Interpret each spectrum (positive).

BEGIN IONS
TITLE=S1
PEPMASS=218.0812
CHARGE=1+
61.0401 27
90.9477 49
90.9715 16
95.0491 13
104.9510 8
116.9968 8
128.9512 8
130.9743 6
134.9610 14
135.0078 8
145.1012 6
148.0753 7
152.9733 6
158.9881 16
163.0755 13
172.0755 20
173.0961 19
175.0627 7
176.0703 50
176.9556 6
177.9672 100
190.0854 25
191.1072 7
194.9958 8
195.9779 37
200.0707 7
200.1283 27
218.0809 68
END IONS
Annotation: Best ion formula, uncertain: C12H12NO3+. Much of the strong signal is not assigned to this ion. tR 1.2 min.

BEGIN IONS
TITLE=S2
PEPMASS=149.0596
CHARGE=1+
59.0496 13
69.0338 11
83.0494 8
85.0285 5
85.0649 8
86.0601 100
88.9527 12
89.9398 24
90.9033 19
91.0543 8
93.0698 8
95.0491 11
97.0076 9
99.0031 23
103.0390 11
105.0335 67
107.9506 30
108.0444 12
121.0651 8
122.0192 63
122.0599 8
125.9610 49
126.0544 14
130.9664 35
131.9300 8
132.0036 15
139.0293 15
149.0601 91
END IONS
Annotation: Ion formula C9H9O2+; adduct and structure open. This scan alone may not settle the call. Much of the strong signal is not assigned to this ion. tR 1.2 min.

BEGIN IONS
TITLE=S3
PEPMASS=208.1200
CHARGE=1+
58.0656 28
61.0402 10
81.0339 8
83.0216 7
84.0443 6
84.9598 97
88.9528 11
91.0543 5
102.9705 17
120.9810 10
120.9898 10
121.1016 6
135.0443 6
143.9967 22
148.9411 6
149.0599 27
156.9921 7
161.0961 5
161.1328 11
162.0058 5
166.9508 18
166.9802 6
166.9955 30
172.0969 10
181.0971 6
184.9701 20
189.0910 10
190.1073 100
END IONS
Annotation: By mass alone: 58.0656 C3H8N+. tR 1.2 min.

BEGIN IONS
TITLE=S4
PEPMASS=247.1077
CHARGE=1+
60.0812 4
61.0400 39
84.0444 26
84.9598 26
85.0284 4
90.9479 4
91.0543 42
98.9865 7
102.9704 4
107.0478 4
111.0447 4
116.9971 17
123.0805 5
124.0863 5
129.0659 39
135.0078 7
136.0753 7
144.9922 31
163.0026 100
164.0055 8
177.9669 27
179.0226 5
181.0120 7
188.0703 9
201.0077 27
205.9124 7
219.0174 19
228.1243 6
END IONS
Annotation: Ion formula C13H15N2O3+; adduct and structure open. Much of the strong signal is not assigned to this ion. tR 1.2 min.

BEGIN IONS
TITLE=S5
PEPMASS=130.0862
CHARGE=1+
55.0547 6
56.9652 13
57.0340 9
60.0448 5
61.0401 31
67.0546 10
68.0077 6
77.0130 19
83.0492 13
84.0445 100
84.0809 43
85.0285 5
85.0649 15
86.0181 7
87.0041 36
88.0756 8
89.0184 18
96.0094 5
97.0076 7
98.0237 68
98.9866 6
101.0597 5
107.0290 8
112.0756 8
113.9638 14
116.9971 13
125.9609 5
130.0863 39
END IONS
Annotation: Ion C6H12NO2+, likely [M+H]+ of C6H11NO2; structure open. tR 1.2 min.

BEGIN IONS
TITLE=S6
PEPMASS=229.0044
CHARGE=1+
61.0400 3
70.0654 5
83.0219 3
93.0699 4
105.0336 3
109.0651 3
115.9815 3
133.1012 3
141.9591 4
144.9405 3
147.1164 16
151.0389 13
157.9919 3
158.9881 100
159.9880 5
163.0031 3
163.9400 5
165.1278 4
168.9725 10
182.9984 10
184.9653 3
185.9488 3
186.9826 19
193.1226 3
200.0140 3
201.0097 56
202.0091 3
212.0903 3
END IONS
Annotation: Mass differences fit CO to 201.0097. tR 1.2 min.

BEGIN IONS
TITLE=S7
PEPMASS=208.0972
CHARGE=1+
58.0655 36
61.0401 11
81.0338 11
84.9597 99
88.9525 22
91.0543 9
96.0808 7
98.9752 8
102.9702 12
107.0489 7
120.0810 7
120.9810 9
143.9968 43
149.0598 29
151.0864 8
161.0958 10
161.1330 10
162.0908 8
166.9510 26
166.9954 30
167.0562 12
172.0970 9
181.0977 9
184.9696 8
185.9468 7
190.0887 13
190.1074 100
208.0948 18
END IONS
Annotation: Best ion formula, uncertain: C11H14NO3+. This scan alone may not settle the call. Much of the strong signal is not assigned to this ion. tR 1.3 min.

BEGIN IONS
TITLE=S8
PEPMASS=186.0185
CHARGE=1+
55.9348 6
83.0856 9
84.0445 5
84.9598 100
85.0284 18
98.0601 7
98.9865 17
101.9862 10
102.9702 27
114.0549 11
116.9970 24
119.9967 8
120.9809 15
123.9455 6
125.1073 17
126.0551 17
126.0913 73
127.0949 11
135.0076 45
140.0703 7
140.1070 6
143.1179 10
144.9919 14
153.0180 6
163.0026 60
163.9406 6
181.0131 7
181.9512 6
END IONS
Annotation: Unknown. tR 1.3 min.

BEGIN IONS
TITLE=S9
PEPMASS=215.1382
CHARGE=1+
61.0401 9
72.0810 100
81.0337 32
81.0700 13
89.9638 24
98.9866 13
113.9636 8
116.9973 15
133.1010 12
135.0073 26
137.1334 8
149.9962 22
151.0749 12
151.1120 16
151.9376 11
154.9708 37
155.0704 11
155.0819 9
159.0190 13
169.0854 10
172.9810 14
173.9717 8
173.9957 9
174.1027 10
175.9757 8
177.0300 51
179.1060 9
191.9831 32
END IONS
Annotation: Ion formula C10H19N2O3+; adduct and structure open. This scan alone may not settle the call. Much of the strong signal is not assigned to this ion. tR 1.3 min.

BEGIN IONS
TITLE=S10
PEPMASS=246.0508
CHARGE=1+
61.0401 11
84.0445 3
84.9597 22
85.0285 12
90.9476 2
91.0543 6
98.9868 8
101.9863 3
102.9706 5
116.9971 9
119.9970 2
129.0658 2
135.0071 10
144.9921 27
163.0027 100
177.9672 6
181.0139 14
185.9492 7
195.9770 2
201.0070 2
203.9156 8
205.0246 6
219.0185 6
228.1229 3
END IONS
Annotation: By mass alone: 91.0543 C7H7+, 85.0285 C4H5O2+. Ranked ion formulas (unconfirmed): C11H8N3O4+ (score 0.13, explains 42%). tR 1.3 min.

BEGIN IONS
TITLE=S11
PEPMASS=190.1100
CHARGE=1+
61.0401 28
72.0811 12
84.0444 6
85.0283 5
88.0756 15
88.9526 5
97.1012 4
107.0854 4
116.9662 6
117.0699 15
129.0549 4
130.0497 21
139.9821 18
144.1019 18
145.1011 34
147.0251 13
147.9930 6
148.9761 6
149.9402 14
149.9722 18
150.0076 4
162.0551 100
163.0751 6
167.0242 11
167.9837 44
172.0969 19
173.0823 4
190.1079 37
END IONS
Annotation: By mass alone: 145.1011 C11H13+, 117.0699 C9H9+, 72.0811 C4H10N+. tR 1.3 min.

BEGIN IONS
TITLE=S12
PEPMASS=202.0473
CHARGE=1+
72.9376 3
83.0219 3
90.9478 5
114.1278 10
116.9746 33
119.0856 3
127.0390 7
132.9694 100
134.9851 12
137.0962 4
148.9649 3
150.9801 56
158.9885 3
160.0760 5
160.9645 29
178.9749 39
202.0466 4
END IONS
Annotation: Ion formula C9H9NNaO3+; adduct and structure open. This ion alone may not settle the call. Much of the strong signal is not assigned to this ion. tR 1.3 min.

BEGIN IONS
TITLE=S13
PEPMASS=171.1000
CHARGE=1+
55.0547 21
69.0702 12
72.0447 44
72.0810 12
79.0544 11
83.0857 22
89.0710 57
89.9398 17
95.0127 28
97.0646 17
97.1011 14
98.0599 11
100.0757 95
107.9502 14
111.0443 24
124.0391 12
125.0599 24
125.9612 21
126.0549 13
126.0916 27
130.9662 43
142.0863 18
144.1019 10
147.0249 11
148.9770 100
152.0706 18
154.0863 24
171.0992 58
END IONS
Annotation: By mass alone: 142.0863 C7H12NO2+, 126.0916 C7H12NO+, 126.0549 C6H8NO2+, 125.0599 C7H9O2+, 111.0443 C6H7O2+, 100.0757 C5H10NO+, 98.0599 C5H8NO+, 97.1011 C7H13+, 83.0857 C6H11+, 79.0544 C6H7+, 69.0702 C5H9+. tR 1.3 min.

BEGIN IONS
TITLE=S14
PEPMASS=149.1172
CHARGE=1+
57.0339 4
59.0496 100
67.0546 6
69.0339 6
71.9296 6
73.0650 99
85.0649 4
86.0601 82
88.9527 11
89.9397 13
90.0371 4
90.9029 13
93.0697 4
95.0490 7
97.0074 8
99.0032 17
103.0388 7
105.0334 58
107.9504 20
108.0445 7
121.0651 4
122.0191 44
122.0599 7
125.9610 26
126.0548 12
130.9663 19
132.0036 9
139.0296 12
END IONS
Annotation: Ion C7H17O3+, likely [M+H]+ of C7H16O3; structure open. tR 1.4 min.

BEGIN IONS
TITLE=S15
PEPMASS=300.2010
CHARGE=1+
61.0400 7
89.0597 100 C4H9O2+ (piece *CCOCCO)
133.0859 46 C6H13O3+ (piece *CCOCCOCCO)
177.1115 13
181.1729 4
183.9220 4
210.0431 5
236.0237 5
254.0333 15
283.1749 37 C12H27O7+ loss of NH3
END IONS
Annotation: [M+NH4]+ of C12H26O7, probably Hexaethylene glycol, OCCOCCOCCOCCOCCOCCO. Class: Organooxygen compounds. (p = 0.74). tR 1.4 min.
Candidates for C12H26O7 [M+NH4]+, with the chance of each: Hexaethylene glycol, OCCOCCOCCOCCOCCOCCO (0.74); something else (0.26)

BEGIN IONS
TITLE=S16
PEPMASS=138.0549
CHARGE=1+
55.0548 12 C4H7+ loss of C3HNO2
55.9349 35
56.9652 71
67.0545 38 C5H7+ loss of C2HNO2
79.0545 21 C6H7+ loss of CHNO2
81.0701 21
82.0653 51 C5H8N+ loss of C2O2
83.0493 43 C5H7O+ loss of C2HNO
91.0546 13
92.0495 12 C6H6N+ loss of CH2O2
92.0576 16
93.0700 26
95.0492 48 C6H7O+ loss of HNCO
96.0444 19 C5H6NO+ loss of C2H2O
97.0646 6
109.0648 22
109.0763 13
110.0601 100 C6H8NO+ loss of CO
111.0442 14 C6H7O2+ loss of HCN
111.0554 20
114.9712 19
120.0444 26 C7H6NO+ loss of H2O
121.0288 19 C7H5O2+ loss of NH3
121.0398 57
121.0763 13
122.0599 26
128.9507 43
138.0550 80 C7H8NO2+ precursor
END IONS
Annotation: Best ion formula, uncertain: C7H8NO2+. (p = 0.88). tR 1.4 min.

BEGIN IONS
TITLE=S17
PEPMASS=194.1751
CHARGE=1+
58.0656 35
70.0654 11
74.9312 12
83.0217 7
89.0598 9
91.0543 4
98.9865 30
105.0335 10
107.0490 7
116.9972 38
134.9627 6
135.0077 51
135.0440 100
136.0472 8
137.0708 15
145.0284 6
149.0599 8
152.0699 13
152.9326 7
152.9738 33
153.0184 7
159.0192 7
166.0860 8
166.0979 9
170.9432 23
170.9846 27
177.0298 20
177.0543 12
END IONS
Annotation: No confident match or formula. tR 1.4 min.

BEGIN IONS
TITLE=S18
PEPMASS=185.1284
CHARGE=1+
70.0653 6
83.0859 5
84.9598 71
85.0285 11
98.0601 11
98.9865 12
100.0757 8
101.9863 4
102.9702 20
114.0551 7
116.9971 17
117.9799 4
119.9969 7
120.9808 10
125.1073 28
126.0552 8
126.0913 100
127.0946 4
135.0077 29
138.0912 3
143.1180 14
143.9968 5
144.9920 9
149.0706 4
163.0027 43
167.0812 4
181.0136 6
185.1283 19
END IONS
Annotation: Ion C9H17N2O2+, likely [M+H]+ of C9H16N2O2; structure open. tR 1.4 min.

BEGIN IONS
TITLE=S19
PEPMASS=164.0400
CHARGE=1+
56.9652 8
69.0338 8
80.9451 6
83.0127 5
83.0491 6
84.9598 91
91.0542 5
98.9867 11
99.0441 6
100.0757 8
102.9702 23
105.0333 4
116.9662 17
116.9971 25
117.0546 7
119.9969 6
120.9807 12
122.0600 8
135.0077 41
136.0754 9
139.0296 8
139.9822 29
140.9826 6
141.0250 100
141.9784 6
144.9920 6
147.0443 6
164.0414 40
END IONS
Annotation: By mass alone: 91.0542 C7H7+. tR 1.4 min.

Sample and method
MS platform: Q Exactive
Sample metadata: method: C18 RP-UHPLC positive mode, Q Exactive; run type: blank
Data set: SEED Grants - - Urine
